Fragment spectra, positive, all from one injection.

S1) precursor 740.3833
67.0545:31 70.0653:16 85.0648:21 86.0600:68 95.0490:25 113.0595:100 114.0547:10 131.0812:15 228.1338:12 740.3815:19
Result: Small ions: 131.0812 C5H11N2O2+, 114.0547 C5H8NO2+, 113.0595 C6H9O2+, 95.0490 C6H7O+, 86.0600 C4H8NO+, 85.0648 C5H9O+, 70.0653 C4H8N+, 67.0545 C5H7+. Commonly read as 70.0653 (proline immonium), though other structures fit. RT 2.8 min.

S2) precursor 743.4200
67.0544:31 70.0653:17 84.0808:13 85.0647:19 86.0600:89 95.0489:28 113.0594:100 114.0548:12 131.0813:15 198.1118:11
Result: Ion formula probably C34H59N6O12+. Another ion of the same compound would help confirm this. RT 2.8 min.
Peak assignments: 198.1118: C10H16NO3+ | 131.0813: C5H11N2O2+ | 114.0548: C5H8NO2+ | 113.0594: C6H9O2+ | 95.0489: C6H7O+ | 86.0600: C4H8NO+ | 85.0647: C5H9O+ | 84.0808: C5H10N+ | 70.0653: C4H8N+ | 67.0544: C5H7+

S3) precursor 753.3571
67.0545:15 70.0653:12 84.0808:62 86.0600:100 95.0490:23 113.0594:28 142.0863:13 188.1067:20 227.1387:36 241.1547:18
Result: Small ions: 142.0863 C7H12NO2+, 113.0594 C6H9O2+, 95.0490 C6H7O+, 86.0600 C4H8NO+, 84.0808 C5H10N+, 70.0653 C4H8N+, 67.0545 C5H7+. Commonly read as 84.0808 (lysine or pipecolate immonium), though other structures fit. Formula candidates: C40H53N2O12+, score 0.19. RT 2.9 min.

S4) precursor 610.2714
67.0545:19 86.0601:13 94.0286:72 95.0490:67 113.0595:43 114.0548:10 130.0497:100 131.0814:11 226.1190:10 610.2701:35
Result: Small ions: 131.0814 C5H11N2O2+, 130.0497 C5H8NO3+, 114.0548 C5H8NO2+, 113.0595 C6H9O2+, 95.0490 C6H7O+, 94.0286 C5H4NO+, 86.0601 C4H8NO+, 67.0545 C5H7+. RT 2.9 min.

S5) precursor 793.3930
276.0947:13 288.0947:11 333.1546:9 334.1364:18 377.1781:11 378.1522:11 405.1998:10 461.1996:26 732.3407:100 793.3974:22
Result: Ion C35H58N6NaO13+, likely [M+Na]+ of C35H58N6O13; structure open. Class: Carboxylic acids and derivatives. Another ion of the same compound would help confirm this. RT 2.9 min.
Peak assignments: 793.3974: C35H58N6NaO13+ precursor | 732.3407: C33H51N5NaO12+ loss of C2H7NO | 334.1364: C14H21N3NaO5+ | 288.0947: C12H15N3NaO4+ | 276.0947: C11H15N3NaO4+

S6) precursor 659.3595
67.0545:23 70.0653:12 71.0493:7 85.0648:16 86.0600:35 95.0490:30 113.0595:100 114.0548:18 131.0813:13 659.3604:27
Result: Small ions: 131.0813 C5H11N2O2+, 114.0548 C5H8NO2+, 113.0595 C6H9O2+, 95.0490 C6H7O+, 86.0600 C4H8NO+, 85.0648 C5H9O+, 71.0493 C4H7O+, 70.0653 C4H8N+, 67.0545 C5H7+. Formula candidates: C29H51N6O11+, score 0.36. RT 2.9 min.

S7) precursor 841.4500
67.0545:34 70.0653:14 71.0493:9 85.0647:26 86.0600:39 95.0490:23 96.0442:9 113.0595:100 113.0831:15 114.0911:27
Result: Small ions: 114.0911 C6H12NO+, 113.0595 C6H9O2+, 96.0442 C5H6NO+, 95.0490 C6H7O+, 86.0600 C4H8NO+, 85.0647 C5H9O+, 71.0493 C4H7O+, 70.0653 C4H8N+, 67.0545 C5H7+. RT 2.9 min.

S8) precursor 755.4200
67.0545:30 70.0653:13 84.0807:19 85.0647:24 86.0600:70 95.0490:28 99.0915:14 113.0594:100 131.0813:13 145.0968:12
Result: Small ions: 145.0968 C6H13N2O2+, 131.0813 C5H11N2O2+, 113.0594 C6H9O2+, 99.0915 C5H11N2+, 95.0490 C6H7O+, 86.0600 C4H8NO+, 85.0647 C5H9O+, 84.0807 C5H10N+, 70.0653 C4H8N+, 67.0545 C5H7+. Commonly read as 84.0807 (lysine or pipecolate immonium), though other structures fit. RT 2.9 min.

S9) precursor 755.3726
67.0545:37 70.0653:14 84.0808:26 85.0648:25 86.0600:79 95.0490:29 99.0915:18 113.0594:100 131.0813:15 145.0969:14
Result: Small ions: 145.0969 C6H13N2O2+, 131.0813 C5H11N2O2+, 113.0594 C6H9O2+, 99.0915 C5H11N2+, 95.0490 C6H7O+, 86.0600 C4H8NO+, 85.0648 C5H9O+, 84.0808 C5H10N+, 70.0653 C4H8N+, 67.0545 C5H7+. Commonly read as 84.0808 (lysine or pipecolate immonium), though other structures fit. Formula candidates: C40H55N2O12+, score 0.20. RT 2.9 min.

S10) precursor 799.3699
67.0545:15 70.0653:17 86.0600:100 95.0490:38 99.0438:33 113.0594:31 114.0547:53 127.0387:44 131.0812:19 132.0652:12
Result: Small ions: 132.0652 C5H10NO3+, 131.0812 C5H11N2O2+, 127.0387 C6H7O3+, 114.0547 C5H8NO2+, 113.0594 C6H9O2+, 99.0438 C5H7O2+, 95.0490 C6H7O+, 86.0600 C4H8NO+, 70.0653 C4H8N+, 67.0545 C5H7+. Commonly read as 70.0653 (proline immonium), though other structures fit. RT 2.9 min.

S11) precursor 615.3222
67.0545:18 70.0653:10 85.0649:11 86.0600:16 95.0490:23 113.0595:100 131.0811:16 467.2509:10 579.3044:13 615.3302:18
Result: Small ions: 131.0811 C5H11N2O2+, 113.0595 C6H9O2+, 95.0490 C6H7O+, 86.0600 C4H8NO+, 85.0649 C5H9O+, 70.0653 C4H8N+, 67.0545 C5H7+. RT 3.0 min.

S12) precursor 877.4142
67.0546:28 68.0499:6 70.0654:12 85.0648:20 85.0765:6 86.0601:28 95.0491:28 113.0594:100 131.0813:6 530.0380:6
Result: Small ions: 131.0813 C5H11N2O2+, 113.0594 C6H9O2+, 95.0491 C6H7O+, 86.0601 C4H8NO+, 85.0765 C4H9N2+, 85.0648 C5H9O+, 70.0654 C4H8N+, 68.0499 C4H6N+, 67.0546 C5H7+. RT 3.0 min.

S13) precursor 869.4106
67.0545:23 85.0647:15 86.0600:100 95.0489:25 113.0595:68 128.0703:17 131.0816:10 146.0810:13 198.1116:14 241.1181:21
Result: Small ions: 146.0810 C6H12NO3+, 131.0816 C5H11N2O2+, 128.0703 C6H10NO2+, 113.0595 C6H9O2+, 95.0489 C6H7O+, 86.0600 C4H8NO+, 85.0647 C5H9O+, 67.0545 C5H7+. RT 3.0 min.

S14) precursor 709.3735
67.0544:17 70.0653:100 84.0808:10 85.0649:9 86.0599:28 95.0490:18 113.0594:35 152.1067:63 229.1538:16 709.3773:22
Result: Ion formula probably C33H53N6O11+. RT 3.0 min.
Chance of each structure for C33H54N6O12 [M+H-H2O]+: CC1=CC(=O)N(O)CCCC(N)C(=O)OCCC(C)=CC(=O)N(O)CCCC(N)C(=O)OCCC(C)=CC(=O)N(O)CCCC(N)C(=O)OCC1 (20%) | desferricoprogen B, CC(=CC(=O)N(O)CCCC(N)C(=O)OCCC(C)=CC(=O)N(O)CCCC1N=C(O)C(CCCN(O)C(=O)C=C(C)CCO)N=C1O)CCO (19%) | not listed (61%)
Peak assignments: 709.3773: C33H53N6O11+ precursor | 229.1538: C11H21N2O3+ | 152.1067: C9H14NO+ | 113.0594: C6H9O2+ | 95.0490: C6H7O+ | 86.0599: C4H8NO+ | 85.0649: C5H9O+ | 84.0808: C5H10N+ | 70.0653: C4H8N+ | 67.0544: C5H7+

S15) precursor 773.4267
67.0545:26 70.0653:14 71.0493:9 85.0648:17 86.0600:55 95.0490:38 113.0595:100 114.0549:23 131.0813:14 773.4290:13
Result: Ion formula probably C35H61N6O13+. Class: Carboxylic acids and derivatives. RT 3.1 min.
Peak assignments: 773.4290: C35H61N6O13+ precursor | 131.0813: C5H11N2O2+ | 114.0549: C5H8NO2+ | 113.0595: C6H9O2+ | 95.0490: C6H7O+ | 86.0600: C4H8NO+ | 85.0648: C5H9O+ | 71.0493: C4H7O+ | 70.0653: C4H8N+ | 67.0545: C5H7+

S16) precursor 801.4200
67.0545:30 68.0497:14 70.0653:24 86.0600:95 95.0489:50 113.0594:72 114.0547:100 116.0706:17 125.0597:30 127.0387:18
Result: Small ions: 127.0387 C6H7O3+, 125.0597 C7H9O2+, 116.0706 C5H10NO2+, 114.0547 C5H8NO2+, 113.0594 C6H9O2+, 95.0489 C6H7O+, 86.0600 C4H8NO+, 70.0653 C4H8N+, 68.0497 C4H6N+, 67.0545 C5H7+. Commonly read as 70.0653 (proline immonium), though other structures fit. RT 3.1 min.

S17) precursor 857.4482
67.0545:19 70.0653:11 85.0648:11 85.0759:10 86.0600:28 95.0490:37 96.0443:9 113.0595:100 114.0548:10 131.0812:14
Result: Small ions: 131.0812 C5H11N2O2+, 114.0548 C5H8NO2+, 113.0595 C6H9O2+, 96.0443 C5H6NO+, 95.0490 C6H7O+, 86.0600 C4H8NO+, 85.0759 C4H9N2+, 85.0648 C5H9O+, 70.0653 C4H8N+, 67.0545 C5H7+. RT 3.1 min.

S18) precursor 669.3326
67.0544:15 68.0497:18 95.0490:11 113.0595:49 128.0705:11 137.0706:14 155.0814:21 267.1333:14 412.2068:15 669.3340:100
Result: Small ions: 155.0814 C7H11N2O2+, 137.0706 C7H9N2O+, 128.0705 C6H10NO2+, 113.0595 C6H9O2+, 95.0490 C6H7O+, 68.0497 C4H6N+, 67.0544 C5H7+. RT 3.1 min.

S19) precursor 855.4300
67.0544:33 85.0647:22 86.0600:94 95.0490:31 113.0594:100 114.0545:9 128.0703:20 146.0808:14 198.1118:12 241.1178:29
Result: Ion formula probably C39H63N6O15+. RT 3.1 min.
Peak assignments: 241.1178: C11H17N2O4+ | 198.1118: C10H16NO3+ | 146.0808: C6H12NO3+ | 128.0703: C6H10NO2+ | 114.0545: C5H8NO2+ | 113.0594: C6H9O2+ | 95.0490: C6H7O+ | 86.0600: C4H8NO+ | 85.0647: C5H9O+ | 67.0544: C5H7+

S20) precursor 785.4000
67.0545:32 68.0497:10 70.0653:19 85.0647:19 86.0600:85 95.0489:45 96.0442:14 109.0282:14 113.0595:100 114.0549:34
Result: Small ions: 114.0549 C5H8NO2+, 113.0595 C6H9O2+, 109.0282 C6H5O2+, 96.0442 C5H6NO+, 95.0489 C6H7O+, 86.0600 C4H8NO+, 85.0647 C5H9O+, 70.0653 C4H8N+, 68.0497 C4H6N+, 67.0545 C5H7+. Commonly read as 70.0653 (proline immonium), though other structures fit. RT 3.1 min.

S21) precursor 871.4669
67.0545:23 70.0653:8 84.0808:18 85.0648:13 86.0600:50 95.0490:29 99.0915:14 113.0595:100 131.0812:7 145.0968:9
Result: Small ions: 145.0968 C6H13N2O2+, 131.0812 C5H11N2O2+, 113.0595 C6H9O2+, 99.0915 C5H11N2+, 95.0490 C6H7O+, 86.0600 C4H8NO+, 85.0648 C5H9O+, 84.0808 C5H10N+, 70.0653 C4H8N+, 67.0545 C5H7+. Commonly read as 84.0808 (lysine or pipecolate immonium), though other structures fit. RT 3.2 min.

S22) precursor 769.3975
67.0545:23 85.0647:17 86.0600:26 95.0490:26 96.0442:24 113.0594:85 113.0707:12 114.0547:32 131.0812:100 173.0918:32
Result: [M+H]+ of C35H56N6O13; a weak lead is desferricoprogen, CC(=O)NC(CCCN(O)C(=O)C=C(C)CCO)C(=O)OCCC(C)=CC(=O)N(O)CCCC1NC(=O)C(CCCN(O)C(=O)C=C(C)CCO)NC1=O or something close to it. RT 3.2 min.
Chance of each structure for C35H56N6O13 [M+H]+: desferricoprogen, CC(=O)NC(CCCN(O)C(=O)C=C(C)CCO)C(=O)OCCC(C)=CC(=O)N(O)CCCC1NC(=O)C(CCCN(O)C(=O)C=C(C)CCO)NC1=O (54%) | CC(=O)NC(CCN(O)C(=O)C=C(C)CCO)CC(=O)OCCC(C)=CC(=O)N(O)CCCC1NC(=O)C(CCCN(O)C(=O)C=C(C)CCO)NC1=O (7%) | not listed (39%)
Peak assignments: 173.0918: C7H13N2O3+ | 131.0812: C5H11N2O2+ | 114.0547: C5H8NO2+ | 113.0707: C5H9N2O+ | 113.0594: C6H9O2+ | 96.0442: C5H6NO+ | 95.0490: C6H7O+ | 86.0600: C4H8NO+ | 85.0647: C5H9O+ | 67.0545: C5H7+

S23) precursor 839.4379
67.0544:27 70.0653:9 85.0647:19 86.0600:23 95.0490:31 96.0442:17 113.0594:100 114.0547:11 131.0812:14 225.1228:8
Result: Small ions: 131.0812 C5H11N2O2+, 114.0547 C5H8NO2+, 113.0594 C6H9O2+, 96.0442 C5H6NO+, 95.0490 C6H7O+, 86.0600 C4H8NO+, 85.0647 C5H9O+, 70.0653 C4H8N+, 67.0544 C5H7+. RT 3.2 min.

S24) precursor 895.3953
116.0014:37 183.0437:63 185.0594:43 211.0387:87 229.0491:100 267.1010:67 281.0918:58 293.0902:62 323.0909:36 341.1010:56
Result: No confident match or formula. RT 3.2 min.

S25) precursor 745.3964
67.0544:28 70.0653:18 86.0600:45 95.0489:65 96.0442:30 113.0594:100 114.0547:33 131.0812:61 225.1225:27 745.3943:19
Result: [M+H]+ of C33H56N6O13; a weak lead is CC(=CC(=O)N(O)CCCC(N)C(=O)OCCC(C)=CC(=O)N(O)CCCC(N)C(=O)OCCC(C)=CC(=O)N(O)CCCC(N)C(=O)O)CCO or something close to it. RT 3.2 min.
Chance of each structure for C33H56N6O13 [M+H]+: CC(=CC(=O)N(O)CCCC(N)C(=O)OCCC(C)=CC(=O)N(O)CCCC(N)C(=O)OCCC(C)=CC(=O)N(O)CCCC(N)C(=O)O)CCO (23%) | Des(diserylglycyl)ferrirhodin, CC(=CC(=O)N(O)CCCC(N)C(O)=NC(CCCN(O)C(=O)C=C(C)CCO)C(O)=NC(CCCN(O)C(=O)C=C(C)CCO)C(=O)O)CCO (7%) | not listed (70%)
Peak assignments: 745.3943: C33H57N6O13+ precursor | 225.1225: C11H17N2O3+ | 131.0812: C5H11N2O2+ | 114.0547: C5H8NO2+ | 113.0594: C6H9O2+ | 96.0442: C5H6NO+ | 95.0489: C6H7O+ | 86.0600: C4H8NO+ | 70.0653: C4H8N+ | 67.0544: C5H7+

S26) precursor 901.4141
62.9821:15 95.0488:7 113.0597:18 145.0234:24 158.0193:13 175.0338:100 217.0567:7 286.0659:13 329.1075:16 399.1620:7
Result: Small ions: 113.0597 C6H9O2+, 95.0488 C6H7O+. RT 3.3 min.

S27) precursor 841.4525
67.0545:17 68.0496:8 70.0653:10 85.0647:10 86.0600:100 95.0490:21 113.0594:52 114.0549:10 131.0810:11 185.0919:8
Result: Small ions: 131.0810 C5H11N2O2+, 114.0549 C5H8NO2+, 113.0594 C6H9O2+, 95.0490 C6H7O+, 86.0600 C4H8NO+, 85.0647 C5H9O+, 70.0653 C4H8N+, 68.0496 C4H6N+, 67.0545 C5H7+. RT 3.3 min.

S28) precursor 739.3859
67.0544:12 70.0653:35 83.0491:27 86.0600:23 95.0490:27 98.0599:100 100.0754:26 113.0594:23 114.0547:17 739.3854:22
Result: Ion formula probably C34H55N6O12+. RT 3.3 min.
Peak assignments: 739.3854: C34H55N6O12+ precursor | 114.0547: C5H8NO2+ | 113.0594: C6H9O2+ | 100.0754: C5H10NO+ | 98.0599: C5H8NO+ | 95.0490: C6H7O+ | 86.0600: C4H8NO+ | 83.0491: C5H7O+ | 70.0653: C4H8N+ | 67.0544: C5H7+

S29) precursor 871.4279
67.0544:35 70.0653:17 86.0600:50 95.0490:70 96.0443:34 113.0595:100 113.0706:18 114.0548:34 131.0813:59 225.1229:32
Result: Small ions: 131.0813 C5H11N2O2+, 114.0548 C5H8NO2+, 113.0706 C5H9N2O+, 113.0595 C6H9O2+, 96.0443 C5H6NO+, 95.0490 C6H7O+, 86.0600 C4H8NO+, 70.0653 C4H8N+, 67.0544 C5H7+. Commonly read as 70.0653 (proline immonium), though other structures fit. RT 3.3 min.

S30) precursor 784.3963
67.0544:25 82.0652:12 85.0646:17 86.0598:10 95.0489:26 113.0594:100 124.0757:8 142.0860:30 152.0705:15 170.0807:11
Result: Small ions: 170.0807 C8H12NO3+, 152.0705 C8H10NO2+, 142.0860 C7H12NO2+, 124.0757 C7H10NO+, 113.0594 C6H9O2+, 95.0489 C6H7O+, 86.0598 C4H8NO+, 85.0646 C5H9O+, 82.0652 C5H8N+, 67.0544 C5H7+. RT 3.3 min.

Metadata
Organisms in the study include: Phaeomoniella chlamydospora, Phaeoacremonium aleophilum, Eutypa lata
MS platform: Q Exactive
Study design: Non-targeted metabolomics of extracts from cultures of grapevine trunk disease fungi, aimed at detecting siderophores. Runs include culture extracts, blanks and pooled QC samples.
Material: fungal culture extract
Project: Fungal Siderophores
